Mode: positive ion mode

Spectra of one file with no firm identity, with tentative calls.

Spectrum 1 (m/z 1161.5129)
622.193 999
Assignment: Tentative composition C58H81O24+. Much of the strong signal is not assigned to this ion.

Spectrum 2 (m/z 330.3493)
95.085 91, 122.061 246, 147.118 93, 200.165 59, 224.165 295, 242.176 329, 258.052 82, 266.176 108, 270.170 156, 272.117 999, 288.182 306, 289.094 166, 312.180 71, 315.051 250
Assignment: Fragments with one fitting formula: 122.061 C7H8NO+, 95.085 C7H11+. No formula scored well. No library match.

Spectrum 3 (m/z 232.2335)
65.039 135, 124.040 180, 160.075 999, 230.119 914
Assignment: No formula scored well. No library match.
